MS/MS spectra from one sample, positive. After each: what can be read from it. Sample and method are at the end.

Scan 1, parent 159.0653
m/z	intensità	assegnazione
110.1373	62
117.0549	195	C5H9O3+ loss of C2H2O
159.0652	999	precursor
The ion is C7H11O4+. A better scan would help confirm this. RT = 0.1 min.
Possible structures (probability): Glyceryl diacetate, CC(=O)OCC(CO)OC(C)=O as [M+H-H2O]+: 0.30; 1-acetyloxyprop-1-enyl acetate, CC=C(OC(C)=O)OC(C)=O as [M+H]+: 0.08; (5-methyl-1,3-dioxol-4-yl)methyl acetate, CC(=O)OCC1=C(C)OCO1 as [M+H]+: 0.08; methyl (E)-3-acetyloxy-2-methylprop-2-enoate, COC(=O)C(C)=COC(C)=O as [M+H]+: 0.03; other: 0.51

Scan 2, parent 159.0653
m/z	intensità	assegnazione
99.0444	69	C5H7O2+ loss of C2H4O2
114.0552	110
117.0551	205	C5H9O3+ loss of C2H2O
117.0672	61
159.0652	999	precursor
The ion is C7H11O4+. RT = 0.2 min.
Possible structures (probability): Glyceryl diacetate, CC(=O)OCC(CO)OC(C)=O as [M+H-H2O]+: 0.30; 1-acetyloxyprop-1-enyl acetate, CC=C(OC(C)=O)OC(C)=O as [M+H]+: 0.09; (5-methyl-1,3-dioxol-4-yl)methyl acetate, CC(=O)OCC1=C(C)OCO1 as [M+H]+: 0.09; methyl (E)-3-acetyloxy-2-methylprop-2-enoate, COC(=O)C(C)=COC(C)=O as [M+H]+: 0.04; other: 0.48

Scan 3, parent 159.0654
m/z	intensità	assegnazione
114.0553	97
117.0551	150	C5H9O3+ loss of C2H2O
122.1450	49
159.0656	999	precursor
Tentative composition C7H11O4+. RT = 0.3 min.
Possible structures for C7H12O5 [M+H-H2O]+ (probability): Glyceryl diacetate, CC(=O)OCC(CO)OC(C)=O: 0.30; other: 0.70

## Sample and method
Source given for the study: environmental samples
Instrument: Q Exactive
Material: seawater dissolved organic matter
Method: acidic mobile phase
Setting: surface seawater, pier
Study: 2D-DOM I
Accession: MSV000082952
